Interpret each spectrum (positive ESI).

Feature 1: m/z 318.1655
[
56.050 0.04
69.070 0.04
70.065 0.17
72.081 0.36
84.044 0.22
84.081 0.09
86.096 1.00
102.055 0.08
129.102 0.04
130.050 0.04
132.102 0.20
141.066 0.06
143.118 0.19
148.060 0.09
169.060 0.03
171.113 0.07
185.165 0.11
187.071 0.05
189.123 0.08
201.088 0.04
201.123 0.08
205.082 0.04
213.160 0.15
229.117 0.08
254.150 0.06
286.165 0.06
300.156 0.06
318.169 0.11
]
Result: [M+H]+ of C13H23N3O6; a weak lead is Leu-Gly-Glu, CC(C)CC(N)C(=O)NCC(=O)NC(CCC(=O)O)C(=O)O or something close to it. Estimated probability 0.51. RT = 85 s.
Peak formulas, by exact mass: 318.169: C13H24N3O6+ (precursor); 300.156: C13H22N3O5+ loss of H2O; 254.150: C12H20N3O3+ loss of CH2O2 + H2O; 229.117: C10H17N2O4+ loss of C3H7NO2; 213.160: C11H21N2O2+ loss of C2H3NO4; 201.123: C9H17N2O3+ loss of C4H7NO3; 189.123: C8H17N2O3+ loss of C5H7NO3; 187.071: C7H11N2O4+ loss of C6H13NO2; 185.165: C10H21N2O+ loss of C3H3NO5; 171.113: C8H15N2O2+ loss of C5H9NO4; 148.060: C5H10NO4+ loss of C8H14N2O2; 143.118: C7H15N2O+ loss of C6H9NO5; 141.066: C6H9N2O2+ loss of C7H15NO4; 132.102: C6H14NO2+ loss of C7H10N2O4; 130.050: C5H8NO3+ loss of C8H16N2O3; 102.055: C4H8NO2+; 86.096: C5H12N+; 84.081: C5H10N+; 84.044: C4H6NO+; 72.081: C4H10N+; 70.065: C4H8N+; 69.070: C5H9+

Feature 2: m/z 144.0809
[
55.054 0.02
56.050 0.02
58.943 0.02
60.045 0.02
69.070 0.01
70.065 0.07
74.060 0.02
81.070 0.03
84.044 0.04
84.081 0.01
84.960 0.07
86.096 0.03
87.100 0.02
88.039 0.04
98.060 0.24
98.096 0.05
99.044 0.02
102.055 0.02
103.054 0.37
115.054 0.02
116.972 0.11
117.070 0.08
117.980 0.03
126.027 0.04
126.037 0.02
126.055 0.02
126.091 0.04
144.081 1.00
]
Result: Ion formula probably C10H10N+. RT = 104 s

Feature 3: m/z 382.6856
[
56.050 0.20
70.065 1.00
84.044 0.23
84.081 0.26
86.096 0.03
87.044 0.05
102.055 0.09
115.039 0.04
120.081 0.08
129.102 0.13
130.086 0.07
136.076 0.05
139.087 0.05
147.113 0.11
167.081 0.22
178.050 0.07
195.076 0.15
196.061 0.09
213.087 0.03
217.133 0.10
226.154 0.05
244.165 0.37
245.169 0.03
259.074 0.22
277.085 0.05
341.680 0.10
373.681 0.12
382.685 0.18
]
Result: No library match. No formula scored well. Fragments with one fitting formula: 167.081 C8H11N2O2+, 147.113 C6H15N2O2+, 139.087 C7H11N2O+, 130.086 C6H12NO2+, 129.102 C6H13N2O+, 120.081 C8H10N+, 102.055 C4H8NO2+, 87.044 C4H7O2+, 84.081 C5H10N+, 84.044 C4H6NO+, 70.065 C4H8N+, 56.050 C3H6N+. Possible markers: 84.081 (lysine or pipecolate immonium), 84.044 (glutamate or glutamine fragment), 70.065 (proline immonium). RT = 171 s

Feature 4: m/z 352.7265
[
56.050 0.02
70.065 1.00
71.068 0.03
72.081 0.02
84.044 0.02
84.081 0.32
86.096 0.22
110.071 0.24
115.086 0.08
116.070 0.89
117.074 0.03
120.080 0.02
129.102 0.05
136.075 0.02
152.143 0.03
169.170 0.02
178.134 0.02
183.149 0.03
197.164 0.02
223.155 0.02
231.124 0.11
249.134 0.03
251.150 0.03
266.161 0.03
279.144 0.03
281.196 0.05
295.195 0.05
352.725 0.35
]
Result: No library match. No formula scored well. Fragments with one fitting formula: 116.070 C5H10NO2+, 115.086 C5H11N2O+, 110.071 C5H8N3+, 86.096 C5H12N+, 84.081 C5H10N+, 70.065 C4H8N+. Possible markers: 110.071 (histidine immonium), 86.096 (leucine or isoleucine immonium), 84.081 (lysine or pipecolate immonium). RT = 223 s

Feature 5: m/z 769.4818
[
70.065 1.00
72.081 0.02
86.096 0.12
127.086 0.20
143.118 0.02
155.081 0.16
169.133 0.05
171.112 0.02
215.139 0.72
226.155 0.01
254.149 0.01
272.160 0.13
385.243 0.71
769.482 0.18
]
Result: Ion formula probably C36H65N8O10+. Estimated probability 0.77. RT = 225 s.
Peak formulas, by exact mass: 769.482: C36H65N8O10+ (precursor); 272.160: C12H22N3O4+; 215.139: C10H19N2O3+; 169.133: C9H17N2O+; 155.081: C7H11N2O2+; 127.086: C6H11N2O+; 86.096: C5H12N+; 70.065: C4H8N+

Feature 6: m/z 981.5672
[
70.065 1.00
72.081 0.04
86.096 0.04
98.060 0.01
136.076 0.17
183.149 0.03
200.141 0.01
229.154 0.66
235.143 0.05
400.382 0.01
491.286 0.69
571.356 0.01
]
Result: Ion formula probably C50H77N8O12+. Estimated probability 0.81. RT = 252 s.
Peak formulas, by exact mass: 229.154: C11H21N2O3+; 136.076: C8H10NO+; 86.096: C5H12N+; 72.081: C4H10N+; 70.065: C4H8N+

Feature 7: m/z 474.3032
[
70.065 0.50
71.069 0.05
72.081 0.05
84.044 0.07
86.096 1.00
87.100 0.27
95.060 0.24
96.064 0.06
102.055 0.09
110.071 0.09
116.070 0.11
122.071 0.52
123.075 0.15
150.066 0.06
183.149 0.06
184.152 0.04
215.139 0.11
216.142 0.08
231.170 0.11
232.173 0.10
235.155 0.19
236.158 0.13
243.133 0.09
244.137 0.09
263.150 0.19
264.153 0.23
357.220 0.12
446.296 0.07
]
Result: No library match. No formula scored well. Fragments with one fitting formula: 122.071 C6H8N3+, 116.070 C5H10NO2+, 110.071 C5H8N3+, 102.055 C4H8NO2+, 95.060 C5H7N2+, 86.096 C5H12N+, 84.044 C4H6NO+, 70.065 C4H8N+. Possible markers: 86.096 (leucine or isoleucine immonium), 70.065 (proline immonium). RT = 259 s

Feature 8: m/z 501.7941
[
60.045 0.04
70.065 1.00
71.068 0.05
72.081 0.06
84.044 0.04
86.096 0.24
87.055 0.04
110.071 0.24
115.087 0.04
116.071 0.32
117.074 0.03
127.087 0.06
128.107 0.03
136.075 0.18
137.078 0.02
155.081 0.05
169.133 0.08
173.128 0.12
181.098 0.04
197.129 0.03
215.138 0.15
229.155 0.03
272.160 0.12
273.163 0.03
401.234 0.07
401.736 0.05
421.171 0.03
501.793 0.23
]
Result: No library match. No formula scored well. Fragments with one fitting formula: 173.128 C8H17N2O2+, 169.133 C9H17N2O+, 155.081 C7H11N2O2+, 136.075 C8H10NO+, 127.087 C6H11N2O+, 116.071 C5H10NO2+, 110.071 C5H8N3+, 86.096 C5H12N+, 72.081 C4H10N+, 70.065 C4H8N+. Possible markers: 136.075 (tyrosine immonium), 110.071 (histidine immonium), 86.096 (leucine or isoleucine immonium). RT = 265 s

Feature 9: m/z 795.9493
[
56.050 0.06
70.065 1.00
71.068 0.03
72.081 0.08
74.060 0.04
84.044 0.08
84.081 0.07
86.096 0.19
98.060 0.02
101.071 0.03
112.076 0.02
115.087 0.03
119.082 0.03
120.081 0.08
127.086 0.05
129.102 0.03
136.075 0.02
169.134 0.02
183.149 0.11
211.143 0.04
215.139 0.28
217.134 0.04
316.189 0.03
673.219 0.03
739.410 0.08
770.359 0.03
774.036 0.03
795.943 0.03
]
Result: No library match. No formula scored well. Fragments with one fitting formula: 120.081 C8H10N+, 86.096 C5H12N+, 84.081 C5H10N+, 84.044 C4H6NO+, 72.081 C4H10N+, 70.065 C4H8N+, 56.050 C3H6N+. Possible markers: 86.096 (leucine or isoleucine immonium), 70.065 (proline immonium). RT = 309 s

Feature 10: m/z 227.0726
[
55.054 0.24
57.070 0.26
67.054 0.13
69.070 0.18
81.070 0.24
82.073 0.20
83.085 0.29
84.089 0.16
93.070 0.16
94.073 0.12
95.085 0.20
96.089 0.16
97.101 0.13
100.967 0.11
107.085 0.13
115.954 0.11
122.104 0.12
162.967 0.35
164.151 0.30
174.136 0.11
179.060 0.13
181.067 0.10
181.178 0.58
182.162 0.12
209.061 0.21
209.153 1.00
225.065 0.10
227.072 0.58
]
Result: Ion formula probably C13H9N2O2+. What was isolated is the M+2 isotope of that ion. RT = 328 s

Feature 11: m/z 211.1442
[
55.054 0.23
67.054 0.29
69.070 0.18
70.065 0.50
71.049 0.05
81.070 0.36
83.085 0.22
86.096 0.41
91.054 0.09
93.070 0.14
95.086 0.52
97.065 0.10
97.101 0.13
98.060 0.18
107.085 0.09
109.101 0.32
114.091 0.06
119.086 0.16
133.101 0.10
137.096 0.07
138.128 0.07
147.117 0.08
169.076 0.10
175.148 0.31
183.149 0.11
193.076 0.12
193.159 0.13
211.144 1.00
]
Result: Ion formula probably C11H19N2O2+. Estimated probability 0.86. RT = 358 s.
Peak formulas, by exact mass: 211.144: C11H19N2O2+ (precursor); 183.149: C10H19N2O+ loss of CO; 138.128: C9H16N+ loss of C2H3NO2; 137.096: C9H13O+ loss of C2H6N2O; 133.101: C10H13+ loss of CH6N2O2; 119.086: C9H11+ loss of C2H8N2O2; 114.091: C6H12NO+ loss of C5H7NO; 109.101: C8H13+ loss of C3H6N2O2; 107.085: C8H11+ loss of C3H8N2O2; 98.060: C5H8NO+ loss of C6H11NO; 97.101: C7H13+ loss of C4H6N2O2; 97.065: C6H9O+ loss of C5H10N2O; 95.086: C7H11+ loss of C4H8N2O2; 93.070: C7H9+ loss of C4H10N2O2; 91.054: C7H7+ loss of C4H12N2O2; 86.096: C5H12N+ loss of C6H7NO2; 83.085: C6H11+ loss of C5H8N2O2; 81.070: C6H9+ loss of C5H10N2O2; 71.049: C4H7O+ loss of C7H12N2O; 70.065: C4H8N+ loss of C7H11NO2; 69.070: C5H9+ loss of C6H10N2O2; 67.054: C5H7+ loss of C6H12N2O2; 55.054: C4H7+ loss of C7H12N2O2

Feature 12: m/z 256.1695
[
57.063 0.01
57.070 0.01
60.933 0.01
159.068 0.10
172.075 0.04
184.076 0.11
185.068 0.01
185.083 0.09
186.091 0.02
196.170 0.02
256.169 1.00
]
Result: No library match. No formula scored well. Fragments with one fitting formula: 172.075 C11H10NO+, 57.070 C4H9+. RT = 368 s

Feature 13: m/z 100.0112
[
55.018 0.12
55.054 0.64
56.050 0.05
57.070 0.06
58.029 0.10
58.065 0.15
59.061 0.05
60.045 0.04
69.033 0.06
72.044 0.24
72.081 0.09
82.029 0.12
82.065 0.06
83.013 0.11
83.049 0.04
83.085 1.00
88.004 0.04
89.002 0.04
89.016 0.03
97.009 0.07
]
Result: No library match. No formula scored well. RT = 434 s

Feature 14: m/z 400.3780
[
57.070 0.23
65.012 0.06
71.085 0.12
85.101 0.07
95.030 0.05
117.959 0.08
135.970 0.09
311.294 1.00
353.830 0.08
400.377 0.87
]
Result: Ion C24H50NO3+, likely [M]+ of C24H50NO3; structure open. Estimated probability 0.80. RT = 468 s.
Peak formulas, by exact mass: 400.377: C24H50NO3+ (precursor); 311.294: C20H39O2+ loss of C4H11NO; 85.101: C6H13+; 71.085: C5H11+; 57.070: C4H9+
Structure candidates for C24H50NO3 [M]+, most likely first: 2-hydroxyethyl-dimethyl-(2-octadecanoyloxyethyl)azanium, CCCCCCCCCCCCCCCCCC(=O)OCC[N+](C)(C)CCO 0.49; something else 0.51

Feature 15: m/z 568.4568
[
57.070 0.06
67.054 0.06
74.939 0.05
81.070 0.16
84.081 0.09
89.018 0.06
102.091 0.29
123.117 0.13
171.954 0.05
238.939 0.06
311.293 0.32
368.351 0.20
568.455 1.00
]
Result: Ion C33H62NO6+, likely [M+H]+ of C33H61NO6; structure open. Likely class: Fatty Acyls. Estimated probability 0.94. RT = 483 s.
Peak formulas, by exact mass: 568.455: C33H62NO6+ (precursor); 368.351: C23H46NO2+; 123.117: C9H15+; 102.091: C5H12NO+; 84.081: C5H10N+; 81.070: C6H9+; 67.054: C5H7+; 57.070: C4H9+
Structure candidates for C33H61NO6 [M+H]+, most likely first: CCCCCCCCCCCCCCCCCC(=O)OCCN1C(C)(C)CC(OC(=O)CCC(=O)O)CC1(C)C (in silico) 0.22; something else 0.78

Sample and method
Species: Pseudomonas aeruginosa
MS platform: Q Exactive
Extract: ethanol
Medium: Lysogeny Broth (LB)
Strain: isolate VVP6
Health: cystic fibrosis clinical isolate
Material: culture
Dataset: P aeruginosa specialized metabolome
Accession: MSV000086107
